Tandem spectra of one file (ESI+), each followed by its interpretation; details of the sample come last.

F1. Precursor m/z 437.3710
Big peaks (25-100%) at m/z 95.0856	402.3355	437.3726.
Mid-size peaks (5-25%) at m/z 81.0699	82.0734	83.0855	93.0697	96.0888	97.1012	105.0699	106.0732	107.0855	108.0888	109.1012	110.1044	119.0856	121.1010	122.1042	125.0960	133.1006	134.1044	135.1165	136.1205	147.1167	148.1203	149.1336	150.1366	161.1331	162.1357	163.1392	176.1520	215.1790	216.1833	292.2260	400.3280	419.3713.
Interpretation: Low-mass fragments fit 147.1167 C11H15+, 135.1165 C10H15+, 125.0960 C8H13O+, 119.0856 C9H11+, 109.1012 C8H13+, 107.0855 C8H11+, 105.0699 C8H9+, 97.1012 C7H13+, 95.0856 C7H11+, 93.0697 C7H9+, 83.0855 C6H11+, 81.0699 C6H9+. No confident formula. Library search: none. RT 289 s.

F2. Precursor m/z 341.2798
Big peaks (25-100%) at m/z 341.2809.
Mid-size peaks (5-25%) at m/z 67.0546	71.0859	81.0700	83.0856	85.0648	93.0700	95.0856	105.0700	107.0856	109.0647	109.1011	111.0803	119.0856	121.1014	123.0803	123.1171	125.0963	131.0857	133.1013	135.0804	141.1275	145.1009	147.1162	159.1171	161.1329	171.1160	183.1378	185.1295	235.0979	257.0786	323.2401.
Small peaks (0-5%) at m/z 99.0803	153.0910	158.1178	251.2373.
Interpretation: Best ion formula, uncertain: C19H37N2O3+. Another ion of the same compound would help confirm this. Confidence 0.88. RT 290 s.
Fragment ions: 67.0546: C5H7+; 71.0859: C5H11+; 81.0700: C6H9+; 83.0856: C6H11+; 85.0648: C5H9O+; 93.0700: C7H9+; 95.0856: C7H11+; 99.0803: C6H11O+; 105.0700: C8H9+; 107.0856: C8H11+; 109.0647: C7H9O+; 109.1011: C8H13+; 111.0803: C7H11O+; 119.0856: C9H11+; 123.0803: C8H11O+; 123.1171: C9H15+; 125.0963: C8H13O+; 131.0857: C10H11+; 135.0804: C9H11O+; 141.1275: C9H17O+; 145.1009: C11H13+; 147.1162: C11H15+; 153.0910: C9H13O2+; 158.1178: C8H16NO2+; 159.1171: C12H15+; 161.1329: C12H17+; 171.1160: C13H15+; 183.1378: C11H19O2+; 251.2373: C17H31O+; 341.2809: C19H37N2O3+ precursor

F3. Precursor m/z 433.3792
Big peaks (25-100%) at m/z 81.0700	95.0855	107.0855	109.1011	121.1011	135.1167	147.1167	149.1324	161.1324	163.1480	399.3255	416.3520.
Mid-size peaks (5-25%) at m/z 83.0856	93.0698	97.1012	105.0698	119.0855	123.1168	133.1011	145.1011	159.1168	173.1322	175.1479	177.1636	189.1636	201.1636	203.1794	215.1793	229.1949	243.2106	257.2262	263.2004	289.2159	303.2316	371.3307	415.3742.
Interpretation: Best ion formula, uncertain: C27H49N2O2+. Confidence 0.77. RT 297 s.
Fragment ions: 81.0700: C6H9+; 83.0856: C6H11+; 93.0698: C7H9+; 95.0855: C7H11+; 97.1012: C7H13+; 105.0698: C8H9+; 107.0855: C8H11+; 109.1011: C8H13+; 119.0855: C9H11+; 123.1168: C9H15+; 135.1167: C10H15+; 145.1011: C11H13+; 147.1167: C11H15+; 149.1324: C11H17+; 159.1168: C12H15+; 161.1324: C12H17+; 163.1480: C12H19+; 173.1322: C13H17+; 175.1479: C13H19+; 177.1636: C13H21+; 189.1636: C14H21+; 201.1636: C15H21+; 203.1794: C15H23+; 215.1793: C16H23+; 229.1949: C17H25+; 243.2106: C18H27+; 257.2262: C19H29+; 263.2004: C17H27O2+; 289.2159: C19H29O2+; 303.2316: C20H31O2+; 371.3307: C26H43O+; 416.3520: C27H46NO2+

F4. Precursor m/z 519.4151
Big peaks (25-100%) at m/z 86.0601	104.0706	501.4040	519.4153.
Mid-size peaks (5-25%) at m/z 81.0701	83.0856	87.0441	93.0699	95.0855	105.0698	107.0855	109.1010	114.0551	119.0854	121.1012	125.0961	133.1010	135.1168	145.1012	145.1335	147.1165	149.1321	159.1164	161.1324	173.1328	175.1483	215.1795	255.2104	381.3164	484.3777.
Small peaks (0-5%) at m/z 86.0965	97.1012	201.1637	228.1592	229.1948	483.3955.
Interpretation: Tentatively CC(=O)NCCCCCNC1CCC2(C)C(C1)CC(O)C1C2CCC2(C)C(C(C)CCC(=O)O)CCC12 or a related isomer (C31H54N2O4, [M+H]+). Confidence 0.56. RT 297 s.
Fragment ions: 81.0701: C6H9+; 83.0856: C6H11+; 86.0601: C4H8NO+; 86.0965: C5H12N+; 87.0441: C4H7O2+; 93.0699: C7H9+; 95.0855: C7H11+; 97.1012: C7H13+; 104.0706: C4H10NO2+; 105.0698: C8H9+; 107.0855: C8H11+; 109.1010: C8H13+; 114.0551: C5H8NO2+; 119.0854: C9H11+; 125.0961: C8H13O+; 135.1168: C10H15+; 145.1012: C11H13+; 145.1335: C7H17N2O+; 147.1165: C11H15+; 149.1321: C11H17+; 159.1164: C12H15+; 161.1324: C12H17+; 173.1328: C13H17+; 175.1483: C13H19+; 201.1637: C15H21+; 215.1795: C16H23+; 228.1592: C12H22NO3+; 229.1948: C17H25+; 255.2104: C19H27+; 483.3955: C31H51N2O2+; 484.3777: C31H50NO3+; 501.4040: C31H53N2O3+; 519.4153: C31H55N2O4+ precursor

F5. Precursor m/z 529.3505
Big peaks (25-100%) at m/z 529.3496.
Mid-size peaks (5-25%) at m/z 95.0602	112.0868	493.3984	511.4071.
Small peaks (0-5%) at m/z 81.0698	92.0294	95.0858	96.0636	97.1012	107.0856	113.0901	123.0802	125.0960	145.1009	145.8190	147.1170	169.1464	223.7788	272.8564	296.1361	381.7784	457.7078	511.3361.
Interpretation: Low-mass fragments fit 147.1170 C11H15+, 145.1009 C11H13+, 125.0960 C8H13O+, 123.0802 C8H11O+, 112.0868 C5H10N3+, 107.0856 C8H11+, 97.1012 C7H13+, 95.0858 C7H11+, 95.0602 C5H7N2+, 81.0698 C6H9+. No confident formula. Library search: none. RT 298 s.

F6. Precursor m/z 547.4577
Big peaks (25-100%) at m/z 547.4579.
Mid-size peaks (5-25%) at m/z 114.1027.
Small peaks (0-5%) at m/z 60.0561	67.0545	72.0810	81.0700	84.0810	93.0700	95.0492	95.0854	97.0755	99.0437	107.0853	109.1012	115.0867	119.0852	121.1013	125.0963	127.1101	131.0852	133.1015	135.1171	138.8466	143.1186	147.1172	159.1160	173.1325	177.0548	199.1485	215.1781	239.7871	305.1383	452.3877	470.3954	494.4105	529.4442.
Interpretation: Ion C32H59N4O3+, likely [M+H]+ of C32H58N4O3; structure open. Likely class: Steroids and steroid derivatives. Confidence 0.78. RT 300 s.
Ranked candidates for C32H58N4O3 [M+H]+: CC(CCCC(C)C1CCC2C3C(O)CC4CC(O)CCC4(C)C3CCC12C)C(=O)NCCCCNC(=N)N (in silico), p=0.09; CC(CCC(=O)NCCCCNC(=N)N)C1CCC2C3C(CCC12C)C1(C)CCC(O)CC1CC3(O)C(C)C (in silico), p=0.05; none of these, p=0.86
Fragment ions: 67.0545: C5H7+; 72.0810: C4H10N+; 81.0700: C6H9+; 84.0810: C5H10N+; 93.0700: C7H9+; 95.0492: C6H7O+; 95.0854: C7H11+; 97.0755: C5H9N2+; 99.0437: C5H7O2+; 107.0853: C8H11+; 109.1012: C8H13+; 114.1027: C5H12N3+; 115.0867: C5H11N2O+; 119.0852: C9H11+; 125.0963: C8H13O+; 131.0852: C10H11+; 135.1171: C10H15+; 143.1186: C7H15N2O+; 147.1172: C11H15+; 159.1160: C12H15+; 173.1325: C13H17+; 177.0548: C10H9O3+; 199.1485: C15H19+; 452.3877: C31H50NO+; 494.4105: C32H52N3O+; 547.4579: C32H59N4O3+ precursor

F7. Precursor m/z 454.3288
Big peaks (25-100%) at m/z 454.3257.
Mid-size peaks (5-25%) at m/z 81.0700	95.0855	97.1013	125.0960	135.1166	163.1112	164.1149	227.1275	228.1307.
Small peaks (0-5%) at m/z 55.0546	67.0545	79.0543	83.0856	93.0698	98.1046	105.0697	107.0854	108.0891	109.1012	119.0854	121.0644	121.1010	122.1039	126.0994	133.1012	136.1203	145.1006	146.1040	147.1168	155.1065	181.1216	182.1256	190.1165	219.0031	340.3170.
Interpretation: Low-mass fragments fit 163.1112 C11H15O+, 155.1065 C9H15O2+, 147.1168 C11H15+, 145.1006 C11H13+, 135.1166 C10H15+, 125.0960 C8H13O+, 121.0644 C8H9O+, 119.0854 C9H11+, 109.1012 C8H13+, 107.0854 C8H11+, 105.0697 C8H9+, 97.1013 C7H13+, 95.0855 C7H11+, 93.0698 C7H9+, 83.0856 C6H11+, 81.0700 C6H9+, 79.0543 C6H7+, 67.0545 C5H7+, 55.0546 C4H7+. No confident formula. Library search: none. RT 304 s.

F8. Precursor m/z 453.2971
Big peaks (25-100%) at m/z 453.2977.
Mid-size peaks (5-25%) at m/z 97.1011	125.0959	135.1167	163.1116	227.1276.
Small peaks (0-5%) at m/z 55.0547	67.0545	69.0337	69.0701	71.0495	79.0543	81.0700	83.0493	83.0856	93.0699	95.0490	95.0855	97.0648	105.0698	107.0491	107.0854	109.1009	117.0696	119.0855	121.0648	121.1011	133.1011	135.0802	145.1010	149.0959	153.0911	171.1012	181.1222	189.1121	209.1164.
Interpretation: Best ion formula, uncertain: C24H41N2O6+. Another ion of the same compound would help confirm this. Confidence 0.85. RT 307 s.
Fragment ions: 55.0547: C4H7+; 67.0545: C5H7+; 79.0543: C6H7+; 81.0700: C6H9+; 83.0856: C6H11+; 93.0699: C7H9+; 95.0855: C7H11+; 97.1011: C7H13+; 105.0698: C8H9+; 107.0854: C8H11+; 109.1009: C8H13+; 117.0696: C9H9+; 119.0855: C9H11+; 125.0959: C8H13O+; 135.1167: C10H15+; 145.1010: C11H13+; 163.1116: C11H15O+; 181.1222: C11H17O2+; 189.1121: C9H17O4+; 209.1164: C12H17O3+; 227.1276: C12H19O4+; 453.2977: C24H41N2O6+ precursor

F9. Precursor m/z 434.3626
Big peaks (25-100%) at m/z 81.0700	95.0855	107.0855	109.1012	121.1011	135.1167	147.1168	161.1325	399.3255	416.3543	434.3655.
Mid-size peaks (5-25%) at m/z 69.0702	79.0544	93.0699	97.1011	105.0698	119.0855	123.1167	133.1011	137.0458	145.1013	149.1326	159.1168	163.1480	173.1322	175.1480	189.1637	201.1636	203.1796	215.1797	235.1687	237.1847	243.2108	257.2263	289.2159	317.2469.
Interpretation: Precursor loses H2O + NH3 to 399.3255. Low-mass fragments fit 173.1322 C13H17+, 163.1480 C12H19+, 161.1325 C12H17+, 159.1168 C12H15+, 149.1326 C11H17+, 147.1168 C11H15+, 145.1013 C11H13+, 137.0458 C5H5N4O+, 135.1167 C10H15+, 123.1167 C9H15+, 119.0855 C9H11+, 109.1012 C8H13+, 107.0855 C8H11+, 105.0698 C8H9+, 97.1011 C7H13+, 95.0855 C7H11+, 93.0699 C7H9+, 81.0700 C6H9+, 79.0544 C6H7+, 69.0702 C5H9+. No confident formula. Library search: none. RT 311 s.

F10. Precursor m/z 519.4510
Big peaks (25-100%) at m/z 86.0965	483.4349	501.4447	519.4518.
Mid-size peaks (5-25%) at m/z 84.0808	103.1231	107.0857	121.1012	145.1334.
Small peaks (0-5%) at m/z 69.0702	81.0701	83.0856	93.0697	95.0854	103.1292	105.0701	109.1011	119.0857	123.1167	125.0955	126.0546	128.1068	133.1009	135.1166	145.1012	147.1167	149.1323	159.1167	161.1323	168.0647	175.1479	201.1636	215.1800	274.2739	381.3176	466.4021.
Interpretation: Best ion formula, uncertain: C32H59N2O3+. Confidence 0.80. RT 319 s.
Fragment ions: 69.0702: C5H9+; 81.0701: C6H9+; 84.0808: C5H10N+; 86.0965: C5H12N+; 93.0697: C7H9+; 95.0854: C7H11+; 103.1231: C5H15N2+; 105.0701: C8H9+; 107.0857: C8H11+; 109.1011: C8H13+; 119.0857: C9H11+; 126.0546: C6H8NO2+; 128.1068: C7H14NO+; 135.1166: C10H15+; 145.1012: C11H13+; 145.1334: C7H17N2O+; 147.1167: C11H15+; 149.1323: C11H17+; 159.1167: C12H15+; 161.1323: C12H17+; 175.1479: C13H19+; 201.1636: C15H21+; 215.1800: C16H23+; 519.4518: C32H59N2O3+ precursor

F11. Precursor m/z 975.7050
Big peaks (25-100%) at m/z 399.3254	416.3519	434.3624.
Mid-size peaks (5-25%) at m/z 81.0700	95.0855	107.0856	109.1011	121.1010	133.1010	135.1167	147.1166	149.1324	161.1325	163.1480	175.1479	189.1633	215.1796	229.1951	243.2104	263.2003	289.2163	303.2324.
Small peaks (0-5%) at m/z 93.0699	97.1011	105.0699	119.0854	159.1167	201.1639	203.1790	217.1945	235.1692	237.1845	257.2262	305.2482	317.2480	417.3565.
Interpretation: Low-mass fragments fit 163.1480 C12H19+, 161.1325 C12H17+, 149.1324 C11H17+, 147.1166 C11H15+, 135.1167 C10H15+, 109.1011 C8H13+, 107.0856 C8H11+, 95.0855 C7H11+, 81.0700 C6H9+. No confident formula. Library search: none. RT 319 s.

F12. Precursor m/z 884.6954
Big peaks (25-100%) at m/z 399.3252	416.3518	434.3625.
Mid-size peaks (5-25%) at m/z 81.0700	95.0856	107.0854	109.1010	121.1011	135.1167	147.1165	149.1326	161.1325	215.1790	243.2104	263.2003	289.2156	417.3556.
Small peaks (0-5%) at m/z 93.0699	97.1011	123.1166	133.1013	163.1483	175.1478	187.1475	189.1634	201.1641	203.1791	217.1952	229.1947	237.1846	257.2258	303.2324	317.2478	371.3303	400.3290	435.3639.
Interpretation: Low-mass fragments fit 161.1325 C12H17+, 149.1326 C11H17+, 147.1165 C11H15+, 135.1167 C10H15+, 109.1010 C8H13+, 107.0854 C8H11+, 95.0856 C7H11+, 81.0700 C6H9+. No confident formula. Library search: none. RT 320 s.

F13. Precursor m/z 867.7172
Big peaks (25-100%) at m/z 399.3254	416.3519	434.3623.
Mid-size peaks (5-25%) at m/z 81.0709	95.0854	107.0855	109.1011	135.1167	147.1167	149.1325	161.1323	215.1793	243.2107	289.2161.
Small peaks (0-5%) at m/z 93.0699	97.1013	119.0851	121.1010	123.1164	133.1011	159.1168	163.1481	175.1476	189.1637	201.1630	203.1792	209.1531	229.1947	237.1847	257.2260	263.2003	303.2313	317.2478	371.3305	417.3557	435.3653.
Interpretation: Best ion formula, uncertain: C54H95N2O6+. Another ion of the same compound would help confirm this. Confidence 0.80. RT 321 s.
Fragment ions: 95.0854: C7H11+; 107.0855: C8H11+; 109.1011: C8H13+; 135.1167: C10H15+; 147.1167: C11H15+; 149.1325: C11H17+; 161.1323: C12H17+; 163.1481: C12H19+; 175.1476: C13H19+; 189.1637: C14H21+; 201.1630: C15H21+; 215.1793: C16H23+; 237.1847: C15H25O2+; 243.2107: C18H27+; 263.2003: C17H27O2+; 289.2161: C19H29O2+; 303.2313: C20H31O2+; 399.3254: C27H43O2+; 416.3519: C27H46NO2+; 434.3623: C27H48NO3+

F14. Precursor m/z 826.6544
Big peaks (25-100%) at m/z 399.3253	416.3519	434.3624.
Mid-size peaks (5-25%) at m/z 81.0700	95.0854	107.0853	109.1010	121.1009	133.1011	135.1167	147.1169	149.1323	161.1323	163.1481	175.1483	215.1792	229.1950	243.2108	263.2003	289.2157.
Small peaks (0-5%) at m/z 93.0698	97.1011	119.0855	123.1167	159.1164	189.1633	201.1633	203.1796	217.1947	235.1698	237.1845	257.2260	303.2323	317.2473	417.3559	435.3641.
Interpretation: Best ion formula, uncertain: C51H88NO7+. Confidence 0.55. RT 321 s.
Fragment ions: 81.0700: C6H9+; 95.0854: C7H11+; 107.0853: C8H11+; 109.1010: C8H13+; 135.1167: C10H15+; 147.1169: C11H15+; 149.1323: C11H17+; 161.1323: C12H17+; 163.1481: C12H19+; 175.1483: C13H19+; 189.1633: C14H21+; 203.1796: C15H23+; 215.1792: C16H23+; 229.1950: C17H25+; 243.2108: C18H27+; 263.2003: C17H27O2+; 289.2157: C19H29O2+; 303.2323: C20H31O2+; 399.3253: C27H43O2+; 416.3519: C27H46NO2+; 434.3624: C27H48NO3+

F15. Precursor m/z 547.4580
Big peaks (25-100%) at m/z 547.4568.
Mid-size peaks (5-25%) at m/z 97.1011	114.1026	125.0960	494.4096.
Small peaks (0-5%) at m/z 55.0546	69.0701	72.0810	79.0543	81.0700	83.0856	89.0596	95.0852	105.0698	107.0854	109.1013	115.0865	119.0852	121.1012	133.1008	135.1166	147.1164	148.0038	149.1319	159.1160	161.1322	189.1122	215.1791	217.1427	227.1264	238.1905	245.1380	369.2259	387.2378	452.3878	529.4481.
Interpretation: Ion C32H59N4O3+, likely [M+H]+ of C32H58N4O3; structure open. Confidence 0.78. RT 323 s.
Fragment ions: 55.0546: C4H7+; 69.0701: C5H9+; 72.0810: C4H10N+; 79.0543: C6H7+; 81.0700: C6H9+; 83.0856: C6H11+; 95.0852: C7H11+; 97.1011: C7H13+; 105.0698: C8H9+; 107.0854: C8H11+; 109.1013: C8H13+; 114.1026: C5H12N3+; 115.0865: C5H11N2O+; 119.0852: C9H11+; 125.0960: C8H13O+; 135.1166: C10H15+; 147.1164: C11H15+; 149.1319: C11H17+; 159.1160: C12H15+; 161.1322: C12H17+; 215.1791: C16H23+; 227.1264: C10H17N3O3+•; 238.1905: C13H24N3O+; 452.3878: C31H50NO+; 494.4096: C32H52N3O+; 529.4481: C32H57N4O2+; 547.4568: C32H59N4O3+ precursor

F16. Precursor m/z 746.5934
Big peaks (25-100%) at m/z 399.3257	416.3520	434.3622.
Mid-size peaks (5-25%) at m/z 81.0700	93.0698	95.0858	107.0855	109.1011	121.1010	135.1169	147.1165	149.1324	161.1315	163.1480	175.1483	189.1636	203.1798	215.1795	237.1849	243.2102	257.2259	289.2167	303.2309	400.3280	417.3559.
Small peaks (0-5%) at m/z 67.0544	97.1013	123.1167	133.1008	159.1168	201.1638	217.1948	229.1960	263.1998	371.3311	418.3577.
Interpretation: Tentative formulas, best first: C45H80NO7+ (score 0.77, explains 96%). Top candidate: [M+H]+ of C45H79NO7. Under C45H80NO7+: main product ions: 434.3622 C27H48NO3+, 416.3520 C27H46NO2+, 399.3257 C27H43O2+, 303.2309 C20H31O2+, 289.2167 C19H29O2+, 263.1998 C17H27O2+, 257.2259 C19H29+, 243.2102 C18H27+, 237.1849 C15H25O2+, 215.1795 C16H23+, 203.1798 C15H23+, 201.1638 C15H21+, 189.1636 C14H21+, 175.1483 C13H19+, 163.1480 C12H19+, 161.1315 C12H17+, 159.1168 C12H15+, 149.1324 C11H17+, 147.1165 C11H15+, 135.1169 C10H15+, 123.1167 C9H15+, 109.1011 C8H13+, 107.0855 C8H11+, 97.1013 C7H13+, 95.0858 C7H11+, 93.0698 C7H9+, 81.0700 C6H9+. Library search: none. RT 324 s.

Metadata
Source given for the study: environmental samples
Acquired on: Q Exactive
Preparation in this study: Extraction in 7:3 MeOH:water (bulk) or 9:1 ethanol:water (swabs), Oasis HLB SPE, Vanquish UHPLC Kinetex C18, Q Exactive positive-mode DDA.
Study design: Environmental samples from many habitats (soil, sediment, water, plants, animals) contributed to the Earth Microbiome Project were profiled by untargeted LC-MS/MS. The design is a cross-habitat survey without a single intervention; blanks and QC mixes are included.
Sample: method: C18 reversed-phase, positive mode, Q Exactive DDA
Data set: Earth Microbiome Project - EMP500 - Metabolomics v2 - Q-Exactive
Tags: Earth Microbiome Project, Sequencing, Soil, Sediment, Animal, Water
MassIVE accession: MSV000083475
